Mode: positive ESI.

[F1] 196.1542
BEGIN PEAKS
73.0286  30 = C3H5O2+
89.0597  100 = C4H9O2+
90.0630  9
107.0704  6 = C4H11O3+
133.0859  19 = C6H13O3+
149.9615  4
151.0964  7 = C6H15O4+
END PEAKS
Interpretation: Tentatively 2-[2-(2-Ethoxyethoxy)ethoxy]ethanol, CCOCCOCCOCCO (C8H18O4, [M+NH4]+). Class: Organooxygen compounds. Observed at 0.2 min.
Chance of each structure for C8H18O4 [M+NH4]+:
2-[2-(2-Ethoxyethoxy)ethoxy]ethanol, CCOCCOCCOCCO 0.67
not listed 0.33

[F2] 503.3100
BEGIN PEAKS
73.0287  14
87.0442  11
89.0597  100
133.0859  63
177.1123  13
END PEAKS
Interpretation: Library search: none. Candidate ion formulas, none certain: C28H43N2O6+ (score 0.28, explains 80%). Fragments with one fitting formula: 133.0859 C6H13O3+, 89.0597 C4H9O2+, 87.0442 C4H7O2+, 73.0287 C3H5O2+. Observed at 0.2 min.

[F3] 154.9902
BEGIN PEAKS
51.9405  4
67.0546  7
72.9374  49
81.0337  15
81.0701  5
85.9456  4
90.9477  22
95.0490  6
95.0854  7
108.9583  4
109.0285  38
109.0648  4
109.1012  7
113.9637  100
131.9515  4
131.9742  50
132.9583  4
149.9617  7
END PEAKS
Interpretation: Probably not a sample metabolite as such: iron adduct ion, FeC4H7N2O+. Observed at 0.2 min.

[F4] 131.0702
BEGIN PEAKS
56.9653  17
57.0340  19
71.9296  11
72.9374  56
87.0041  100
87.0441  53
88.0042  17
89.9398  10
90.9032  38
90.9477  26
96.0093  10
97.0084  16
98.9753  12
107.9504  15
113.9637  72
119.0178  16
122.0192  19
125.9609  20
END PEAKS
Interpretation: Best ion formula, uncertain: C6H11O3+. A better scan would help confirm this. Some main peaks are unassigned, so the spectrum may be mixed. Observed at 0.2 min.

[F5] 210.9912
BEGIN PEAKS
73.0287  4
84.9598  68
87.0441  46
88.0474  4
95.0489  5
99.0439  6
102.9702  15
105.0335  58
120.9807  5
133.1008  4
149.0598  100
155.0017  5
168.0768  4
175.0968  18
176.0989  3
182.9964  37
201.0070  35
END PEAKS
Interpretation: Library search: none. Formula: undetermined. Losses from the precursor: CO to 182.9964. Fragments with one fitting formula: 87.0441 C4H7O2+. Observed at 0.2 min.

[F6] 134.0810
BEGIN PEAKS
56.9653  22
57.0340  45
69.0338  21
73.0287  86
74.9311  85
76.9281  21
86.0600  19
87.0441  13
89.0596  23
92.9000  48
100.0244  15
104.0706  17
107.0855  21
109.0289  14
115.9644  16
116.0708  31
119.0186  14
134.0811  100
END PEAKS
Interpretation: The ion is C5H12NO3+. Observed at 0.2 min.

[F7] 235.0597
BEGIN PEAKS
81.0336  41 = C5H5O+
84.0809  6
84.9597  15
86.0965  7
103.0392  6 = C4H7O3+
109.0285  100 = C6H5O2+
121.0284  11 = C7H5O2+
163.0282  6
185.0293  12
195.0138  6
207.0543  7
210.9523  35
211.9536  28
212.9357  10
212.9505  13
213.0246  15
216.9505  14
230.9501  7
END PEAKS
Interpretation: [M+H]+ of C12H10O5; probably Cirsiumaldehyde, O=Cc1ccc(COCc2ccc(C=O)o2)o1 or a near isomer. Observed at 0.2 min.
Chance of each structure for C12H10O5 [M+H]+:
Cirsiumaldehyde, O=Cc1ccc(COCc2ccc(C=O)o2)o1 0.18
OC12C=CC=CC13OC1(O)C=CC=CC1(O2)O3 0.04
not listed 0.78

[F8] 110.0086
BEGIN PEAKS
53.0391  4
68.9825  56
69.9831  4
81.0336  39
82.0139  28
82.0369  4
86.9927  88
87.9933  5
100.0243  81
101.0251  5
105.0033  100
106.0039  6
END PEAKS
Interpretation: Probably not a sample metabolite as such: magnesium adduct ion, MgC3H4NO2+. Observed at 0.2 min.

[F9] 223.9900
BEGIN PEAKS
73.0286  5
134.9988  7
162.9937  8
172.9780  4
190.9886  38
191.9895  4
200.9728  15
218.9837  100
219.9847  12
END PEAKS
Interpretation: Reads as metal adduct ion. Observed at 0.2 min.

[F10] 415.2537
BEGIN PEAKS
73.0287  4
87.0441  6 = C4H7O2+
89.0598  100 = C4H9O2+
133.0859  54 = C6H13O3+
177.1121  11 = C8H17O4+
240.9529  4
258.9631  9
259.9645  6
260.9614  7
363.9165  10
364.9134  18
374.9421  3
382.9232  3
END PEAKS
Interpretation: [M+H]+ of C18H38O10; probably Nonaethylene glycol, OCCOCCOCCOCCOCCOCCOCCOCCOCCO or a near isomer. A better scan would help confirm this. Observed at 0.2 min.
Chance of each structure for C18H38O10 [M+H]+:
Nonaethylene glycol, OCCOCCOCCOCCOCCOCCOCCOCCOCCO 0.38
OCCOCCOCCOCC(COCCO)COCCOCCOCCO 0.04
OCCOCCOCCOCCOCCOCC(O)CCC(CO)(CO)CO 0.04
not listed 0.54

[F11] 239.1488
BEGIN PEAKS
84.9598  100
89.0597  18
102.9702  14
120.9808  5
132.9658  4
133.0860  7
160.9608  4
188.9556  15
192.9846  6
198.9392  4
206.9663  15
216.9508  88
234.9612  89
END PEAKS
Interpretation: The ion is C10H23O6+. Some main peaks are unassigned, so the spectrum may be mixed. Observed at 0.2 min.

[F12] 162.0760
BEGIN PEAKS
57.0340  9 = C3H5O+
60.0448  64 = C2H6NO+
69.0338  19 = C4H5O+
72.0447  100 = C3H6NO+
84.0445  50 = C4H6NO+
84.9598  61
85.0285  43 = C4H5O2+
96.0443  15 = C5H6NO+
97.0284  39 = C5H5O2+
98.0600  16 = C5H8NO+
102.9702  13
114.0549  19 = C5H8NO2+
115.0389  9 = C5H7O3+
119.0180  12
126.0549  15 = C6H8NO2+
127.0389  16 = C6H7O3+
144.0655  36 = C6H10NO3+
162.0761  59 = C6H12NO4+ precursor
END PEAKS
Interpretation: [M+H-H2O]+ of C6H13NO5; a weak lead is 2-amino-3,4,5,6-tetrahydroxyhexanal, NC(C=O)C(O)C(O)C(O)CO or something close to it. Observed at 0.2 min.
Chance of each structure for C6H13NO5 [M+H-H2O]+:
Glucosamine, NC1C(O)OC(CO)C(O)C1O 0.30
2-amino-3,4,5,6-tetrahydroxyhexanal, NC(C=O)C(O)C(O)C(O)CO 0.16
3-amino-3-deoxy-glucopyranose, NC1C(O)C(O)OC(CO)C1O 0.06
4-amino-2,3,5,6-tetrahydroxyhexanal, NC(C(O)CO)C(O)C(O)C=O 0.06
4-deoxy-4-amino-beta-glucose, NC1C(CO)OC(O)C(O)C1O 0.04
not listed 0.38

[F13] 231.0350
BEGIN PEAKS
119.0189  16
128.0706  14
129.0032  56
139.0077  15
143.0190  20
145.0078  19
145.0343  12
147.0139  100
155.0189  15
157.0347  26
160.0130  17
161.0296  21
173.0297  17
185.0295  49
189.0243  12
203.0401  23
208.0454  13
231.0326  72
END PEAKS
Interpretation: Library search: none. Formula: undetermined. Losses from the precursor: CO to 203.0401, CH2O2 to 185.0295, C2H2O3 to 157.0347, C3H2O3 to 145.0343. Observed at 0.2 min.

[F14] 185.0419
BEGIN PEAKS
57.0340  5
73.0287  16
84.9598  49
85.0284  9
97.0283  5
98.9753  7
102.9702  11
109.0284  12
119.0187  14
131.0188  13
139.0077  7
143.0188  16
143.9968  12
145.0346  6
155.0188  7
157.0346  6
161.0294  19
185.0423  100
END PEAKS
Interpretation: Best ion formula, uncertain: C6H10NaO5+. A better scan would help confirm this. Some main peaks are unassigned, so the spectrum may be mixed. Observed at 0.2 min.

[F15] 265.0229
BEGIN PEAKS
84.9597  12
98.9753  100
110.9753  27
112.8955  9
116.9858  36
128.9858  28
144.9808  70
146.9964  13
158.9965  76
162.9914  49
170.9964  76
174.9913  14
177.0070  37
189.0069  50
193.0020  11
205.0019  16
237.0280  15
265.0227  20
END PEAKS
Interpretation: Probably not a sample metabolite as such: calcium adduct ion, CaC7H13O8+. Observed at 0.2 min.

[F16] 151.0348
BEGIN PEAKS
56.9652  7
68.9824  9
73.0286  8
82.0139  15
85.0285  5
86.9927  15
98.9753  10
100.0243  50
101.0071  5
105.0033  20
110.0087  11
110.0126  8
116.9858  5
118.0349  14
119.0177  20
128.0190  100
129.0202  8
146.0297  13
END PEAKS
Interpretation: Probably not a sample metabolite as such: magnesium adduct ion, MgC5H7N2O2+. Observed at 0.3 min.

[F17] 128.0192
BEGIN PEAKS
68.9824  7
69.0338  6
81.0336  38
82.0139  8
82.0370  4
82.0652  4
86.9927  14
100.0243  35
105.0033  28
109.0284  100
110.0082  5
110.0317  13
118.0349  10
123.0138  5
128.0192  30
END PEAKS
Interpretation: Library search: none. Formula: undetermined. Losses from the precursor: CO to 100.0243. Observed at 0.3 min.

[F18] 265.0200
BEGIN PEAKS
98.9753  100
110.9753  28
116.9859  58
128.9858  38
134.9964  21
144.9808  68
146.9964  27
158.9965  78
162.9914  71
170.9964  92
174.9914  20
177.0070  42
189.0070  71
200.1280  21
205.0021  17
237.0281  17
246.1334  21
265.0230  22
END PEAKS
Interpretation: Probably not a sample metabolite as such: calcium adduct ion, CaC11H13O3S+. Observed at 0.3 min.

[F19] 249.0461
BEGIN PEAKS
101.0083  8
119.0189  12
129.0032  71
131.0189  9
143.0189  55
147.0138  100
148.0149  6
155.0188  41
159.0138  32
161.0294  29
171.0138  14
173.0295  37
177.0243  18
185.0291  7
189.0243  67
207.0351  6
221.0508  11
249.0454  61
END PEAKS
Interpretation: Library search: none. Formula: undetermined. Losses from the precursor: CO to 221.0508, C2H4O2 to 189.0243. Observed at 0.3 min.

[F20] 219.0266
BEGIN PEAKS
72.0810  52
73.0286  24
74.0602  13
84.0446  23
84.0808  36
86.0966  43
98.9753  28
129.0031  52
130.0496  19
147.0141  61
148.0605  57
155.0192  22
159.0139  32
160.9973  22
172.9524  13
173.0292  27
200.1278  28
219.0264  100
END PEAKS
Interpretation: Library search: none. Formula: undetermined. Fragments with one fitting formula: 130.0496 C5H8NO3+, 84.0446 C4H6NO+, 74.0602 C3H8NO+, 73.0286 C3H5O2+. Observed at 0.3 min.

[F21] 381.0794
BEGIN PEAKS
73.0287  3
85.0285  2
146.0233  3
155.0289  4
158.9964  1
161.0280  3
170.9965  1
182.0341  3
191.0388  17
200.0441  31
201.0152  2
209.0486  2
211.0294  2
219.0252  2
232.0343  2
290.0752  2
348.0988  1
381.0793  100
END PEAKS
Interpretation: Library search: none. Formula: undetermined. Fragments with one fitting formula: 85.0285 C4H5O2+, 73.0287 C3H5O2+. Observed at 0.3 min.

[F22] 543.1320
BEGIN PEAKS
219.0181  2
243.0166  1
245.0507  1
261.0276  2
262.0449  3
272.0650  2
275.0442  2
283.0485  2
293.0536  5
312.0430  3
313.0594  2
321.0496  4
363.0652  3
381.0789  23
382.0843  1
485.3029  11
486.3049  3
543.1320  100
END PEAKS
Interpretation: The ion is C21H28NaO15+. A better scan would help confirm this. Observed at 0.3 min.

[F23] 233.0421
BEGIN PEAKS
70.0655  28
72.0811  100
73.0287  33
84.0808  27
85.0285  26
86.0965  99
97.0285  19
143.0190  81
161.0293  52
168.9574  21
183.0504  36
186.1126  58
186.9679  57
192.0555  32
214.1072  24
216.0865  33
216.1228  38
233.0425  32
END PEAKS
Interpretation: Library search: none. Formula: undetermined. Fragments with one fitting formula: 97.0285 C5H5O2+, 85.0285 C4H5O2+, 84.0808 C5H10N+, 73.0287 C3H5O2+, 72.0811 C4H10N+, 70.0655 C4H8N+. Observed at 0.3 min.

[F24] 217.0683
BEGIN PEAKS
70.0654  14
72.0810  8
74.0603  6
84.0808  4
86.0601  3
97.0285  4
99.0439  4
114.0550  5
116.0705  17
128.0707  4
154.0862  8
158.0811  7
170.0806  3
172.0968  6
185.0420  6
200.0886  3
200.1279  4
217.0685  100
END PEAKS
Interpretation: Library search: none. Formula: undetermined. Losses from the precursor: CH4O to 185.0420. Fragments with one fitting formula: 114.0550 C5H8NO2+, 86.0601 C4H8NO+, 74.0603 C3H8NO+, 70.0654 C4H8N+. Observed at 0.3 min.

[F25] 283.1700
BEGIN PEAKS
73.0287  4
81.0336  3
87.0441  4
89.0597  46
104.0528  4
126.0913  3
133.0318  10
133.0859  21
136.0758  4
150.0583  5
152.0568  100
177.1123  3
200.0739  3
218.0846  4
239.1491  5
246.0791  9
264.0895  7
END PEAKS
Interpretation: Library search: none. Formula: undetermined. Fragments with one fitting formula: 133.0859 C6H13O3+, 89.0597 C4H9O2+. Observed at 0.4 min.

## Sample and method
Source given for the study: environmental samples
Mass spectrometer: Q Exactive
Preparation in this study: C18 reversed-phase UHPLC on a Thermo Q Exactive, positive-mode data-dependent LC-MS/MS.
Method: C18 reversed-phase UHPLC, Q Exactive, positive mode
Data set: EMP 500 Metabolomics
